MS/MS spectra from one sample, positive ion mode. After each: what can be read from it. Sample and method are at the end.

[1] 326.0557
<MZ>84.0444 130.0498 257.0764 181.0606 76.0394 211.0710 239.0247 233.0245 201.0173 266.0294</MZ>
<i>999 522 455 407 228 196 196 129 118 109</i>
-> Small ions: 130.0498 C5H8NO3+, 84.0444 C4H6NO+, 76.0394 C2H6NO2+. Possible markers: 84.0444 (glutamate or glutamine fragment). Eluted at 19 s.

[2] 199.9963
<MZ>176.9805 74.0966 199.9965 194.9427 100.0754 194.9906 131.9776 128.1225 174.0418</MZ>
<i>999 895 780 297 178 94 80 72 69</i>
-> Likely inorganic or metal-containing ion. A better scan would help confirm this. Estimated probability 0.78. Eluted at 109 s.

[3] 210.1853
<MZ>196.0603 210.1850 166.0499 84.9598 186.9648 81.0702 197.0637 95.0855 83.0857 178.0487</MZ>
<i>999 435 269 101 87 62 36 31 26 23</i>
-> Best ion formula, uncertain: C13H24NO+. This spectrum alone may not be enough to confirm it. Some main peaks are unassigned, so the spectrum may be mixed. Eluted at 220 s.

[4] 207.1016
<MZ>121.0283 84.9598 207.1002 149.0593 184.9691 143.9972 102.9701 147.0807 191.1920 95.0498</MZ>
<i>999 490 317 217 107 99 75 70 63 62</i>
<assignment>"C7H5O2+ (loss of C5H10O)" "" "C12H15O3+ (precursor)" "C9H9O2+ (loss of C3H6O)" "" "" "" "C10H11O+ (loss of C2H4O2)" "" "C6H7O+"</assignment>
-> Best ion formula, uncertain: C12H15O3+. A better scan would help confirm this. Estimated probability 0.79. Eluted at 223 s.

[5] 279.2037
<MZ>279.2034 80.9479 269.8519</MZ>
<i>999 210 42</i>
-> Best ion formula, uncertain: C14H28N2NaO2+. This ion alone may not settle the call. Eluted at 247 s.

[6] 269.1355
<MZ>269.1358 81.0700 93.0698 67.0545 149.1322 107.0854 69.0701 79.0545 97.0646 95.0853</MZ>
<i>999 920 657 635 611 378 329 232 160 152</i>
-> Small ions: 107.0854 C8H11+, 97.0646 C6H9O+, 95.0853 C7H11+, 93.0698 C7H9+, 81.0700 C6H9+, 79.0545 C6H7+, 69.0701 C5H9+, 67.0545 C5H7+. Ranked ion formulas (unconfirmed): C18H21S+ 0.40; C12H22NaO5+ 0.12. Eluted at 262 s.

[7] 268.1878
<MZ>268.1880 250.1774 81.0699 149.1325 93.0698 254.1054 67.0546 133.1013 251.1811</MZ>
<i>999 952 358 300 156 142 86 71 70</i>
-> Losses from the precursor: H2O to 250.1774. Small ions: 67.0546 C5H7+. Ranked ion formulas (unconfirmed): C13H27NNaO3+ 0.48. Eluted at 283 s.

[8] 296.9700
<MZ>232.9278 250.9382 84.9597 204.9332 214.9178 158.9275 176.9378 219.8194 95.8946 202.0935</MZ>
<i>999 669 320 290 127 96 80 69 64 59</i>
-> Likely inorganic or metal-containing ion. Estimated probability 0.80. Eluted at 299 s.

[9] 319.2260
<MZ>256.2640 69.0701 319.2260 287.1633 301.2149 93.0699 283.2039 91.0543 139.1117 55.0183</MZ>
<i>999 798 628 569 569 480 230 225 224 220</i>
<assignment>"" "C5H9+" "C20H31O3+ (precursor)" "" "C20H29O2+ (loss of H2O)" "C7H9+" "" "C7H7+" "C9H15O+" "C3H3O+"</assignment>
-> The ion is C20H31O3+. Estimated probability 1.00. Eluted at 305 s.
Candidates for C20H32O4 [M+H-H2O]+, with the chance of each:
- Prostaglandin A1, CCCCCC(O)C=CC1C=CC(=O)C1CCCCCCC(=O)O 20%
- other 80%

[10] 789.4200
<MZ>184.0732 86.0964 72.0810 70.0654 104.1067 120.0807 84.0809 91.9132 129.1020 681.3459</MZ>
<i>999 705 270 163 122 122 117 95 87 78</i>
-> Small ions: 129.1020 C6H13N2O+, 120.0807 C8H10N+, 104.1067 C5H14NO+, 86.0964 C5H12N+, 84.0809 C5H10N+, 72.0810 C4H10N+, 70.0654 C4H8N+. Possible markers: 70.0654 (proline immonium). Eluted at 362 s.

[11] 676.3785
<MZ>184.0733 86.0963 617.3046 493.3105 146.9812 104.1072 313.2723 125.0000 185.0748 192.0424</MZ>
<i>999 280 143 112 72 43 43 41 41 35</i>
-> Losses from the precursor: C3H9N to 617.3046. Small ions: 86.0963 C5H12N+. Eluted at 371 s.

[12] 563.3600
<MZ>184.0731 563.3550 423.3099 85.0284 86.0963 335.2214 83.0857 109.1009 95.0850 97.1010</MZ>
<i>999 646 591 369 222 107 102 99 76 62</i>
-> Small ions: 109.1009 C8H13+, 97.1010 C7H13+, 95.0850 C7H11+, 86.0963 C5H12N+, 85.0284 C4H5O2+, 83.0857 C6H11+. Eluted at 395 s.

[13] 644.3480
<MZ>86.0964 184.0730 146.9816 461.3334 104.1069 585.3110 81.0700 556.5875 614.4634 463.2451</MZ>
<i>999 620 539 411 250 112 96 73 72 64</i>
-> Small ions: 104.1069 C5H14NO+, 86.0964 C5H12N+, 81.0700 C6H9+. Possible markers: 104.1069 (choline). Eluted at 411 s.

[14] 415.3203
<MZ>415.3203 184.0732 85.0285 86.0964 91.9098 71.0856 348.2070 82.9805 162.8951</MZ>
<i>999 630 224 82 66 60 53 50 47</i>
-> Small ions: 86.0964 C5H12N+, 85.0285 C4H5O2+, 71.0856 C5H11+. Eluted at 428 s.

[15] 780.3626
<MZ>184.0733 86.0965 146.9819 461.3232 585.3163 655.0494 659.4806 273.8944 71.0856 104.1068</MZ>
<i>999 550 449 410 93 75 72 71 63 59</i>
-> Small ions: 104.1068 C5H14NO+, 86.0965 C5H12N+, 71.0856 C5H11+. Eluted at 436 s.

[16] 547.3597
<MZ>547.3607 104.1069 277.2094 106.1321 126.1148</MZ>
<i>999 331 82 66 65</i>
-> Best ion formula, uncertain: C30H52NaO7+. A better scan would help confirm this. Eluted at 437 s.

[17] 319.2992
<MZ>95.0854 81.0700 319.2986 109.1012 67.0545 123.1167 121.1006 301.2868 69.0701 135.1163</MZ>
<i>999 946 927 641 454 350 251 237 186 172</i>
<assignment>"C7H11+" "C6H9+" "C22H39O+ (precursor)" "C8H13+" "C5H7+" "C9H15+" "C9H13+" "" "C5H9+" "C10H15+"</assignment>
-> C22H39O+; most likely C22H40O2 as [M+H-H2O]+. No structure assigned. Class: Fatty Acyls. Estimated probability 0.84. Eluted at 438 s.

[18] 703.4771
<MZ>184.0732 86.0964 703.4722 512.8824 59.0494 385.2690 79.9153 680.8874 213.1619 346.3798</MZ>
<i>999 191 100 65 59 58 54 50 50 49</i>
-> Small ions: 86.0964 C5H12N+, 59.0494 C3H7O+. Eluted at 440 s.

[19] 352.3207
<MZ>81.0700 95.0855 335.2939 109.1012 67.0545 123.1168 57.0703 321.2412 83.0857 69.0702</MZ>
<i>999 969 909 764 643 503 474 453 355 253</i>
<assignment>"C6H9+" "C7H11+" "C22H39O2+ (loss of NH3)" "C8H13+" "C5H7+" "C9H15+" "C4H9+" "" "C6H11+" "C5H9+"</assignment>
-> A weak lead: FA 22:3, C22H38O2, [M+NH4]+. Estimated probability 0.50. Eluted at 449 s.

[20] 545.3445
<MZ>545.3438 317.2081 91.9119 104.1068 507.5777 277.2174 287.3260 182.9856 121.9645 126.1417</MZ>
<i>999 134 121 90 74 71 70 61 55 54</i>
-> Best ion formula, uncertain: C30H50NaO7+. A better scan would help confirm this. Eluted at 449 s.

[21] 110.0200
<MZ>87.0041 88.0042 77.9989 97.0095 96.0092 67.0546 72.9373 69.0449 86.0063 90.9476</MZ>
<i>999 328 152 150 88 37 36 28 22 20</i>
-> Probably not a sample metabolite as such: magnesium adduct ion, MgC2H4N3O+. A better scan would help confirm this. Estimated probability 0.89. Eluted at 450 s.

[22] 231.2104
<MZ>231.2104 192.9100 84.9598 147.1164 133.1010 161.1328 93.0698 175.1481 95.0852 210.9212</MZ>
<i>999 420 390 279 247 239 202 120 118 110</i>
<assignment>"C17H27+ (precursor)" "" "" "C11H15+ (loss of C6H12)" "C10H13+ (loss of C7H14)" "C12H17+ (loss of C5H10)" "C7H9+" "C13H19+ (loss of C4H8)" "C7H11+" ""</assignment>
-> The ion is C17H27+. Estimated probability 0.97. Eluted at 454 s.

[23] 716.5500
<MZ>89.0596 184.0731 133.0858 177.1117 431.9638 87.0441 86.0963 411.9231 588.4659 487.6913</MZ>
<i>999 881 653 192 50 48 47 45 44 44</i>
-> Small ions: 133.0858 C6H13O3+, 89.0596 C4H9O2+. Possible markers: 133.0858 (polyethylene glycol unit), 89.0596 (polyethylene glycol unit). Eluted at 460 s.

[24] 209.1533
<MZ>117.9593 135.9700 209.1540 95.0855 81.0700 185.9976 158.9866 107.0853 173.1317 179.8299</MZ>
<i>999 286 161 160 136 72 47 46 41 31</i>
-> Best ion formula, uncertain: C13H21O2+. Some main peaks are unassigned, so the spectrum may be mixed. Eluted at 491 s.

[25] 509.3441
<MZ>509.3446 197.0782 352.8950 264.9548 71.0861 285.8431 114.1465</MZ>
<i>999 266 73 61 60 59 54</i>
<assignment>"C27H50NaO7+ (precursor)" "C8H14NaO4+" "" "" "C5H11+" "" ""</assignment>
-> C27H50NaO7+; most likely C27H50O7 as [M+Na]+. No structure assigned. A better scan would help confirm this. Estimated probability 0.77. Eluted at 494 s.

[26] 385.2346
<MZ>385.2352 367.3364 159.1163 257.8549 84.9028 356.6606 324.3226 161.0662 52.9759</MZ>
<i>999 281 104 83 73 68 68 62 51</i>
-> Best ion formula, uncertain: C22H34NaO4+. A better scan would help confirm this. Eluted at 512 s.

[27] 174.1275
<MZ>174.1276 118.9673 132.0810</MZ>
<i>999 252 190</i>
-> The ion is C12H16N+. A better scan would help confirm this. Eluted at 614 s.

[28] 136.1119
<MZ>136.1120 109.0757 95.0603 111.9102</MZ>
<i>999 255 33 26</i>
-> Best ion formula, uncertain: C9H14N+. A better scan would help confirm this. Eluted at 637 s.

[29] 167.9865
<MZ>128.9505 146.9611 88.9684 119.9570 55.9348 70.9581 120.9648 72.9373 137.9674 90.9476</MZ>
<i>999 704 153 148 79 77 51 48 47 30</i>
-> Likely inorganic or metal-containing ion. Estimated probability 0.80. Eluted at 713 s.

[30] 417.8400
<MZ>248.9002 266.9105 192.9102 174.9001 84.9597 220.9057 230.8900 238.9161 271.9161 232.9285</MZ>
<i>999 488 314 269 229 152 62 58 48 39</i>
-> Likely inorganic or metal-containing ion. Estimated probability 0.80. Eluted at 716 s.

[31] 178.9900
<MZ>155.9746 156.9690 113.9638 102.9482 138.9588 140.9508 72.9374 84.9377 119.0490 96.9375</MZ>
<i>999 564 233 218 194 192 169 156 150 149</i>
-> Likely inorganic or metal-containing ion. Estimated probability 0.80. Eluted at 729 s.

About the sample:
Sample origin: Mus musculus
Acquired on: Q Exactive
Preparation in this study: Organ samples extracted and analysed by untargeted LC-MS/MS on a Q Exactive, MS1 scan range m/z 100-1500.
Sex: female
Dataset: ABX 3D Mouse Plates 22-28
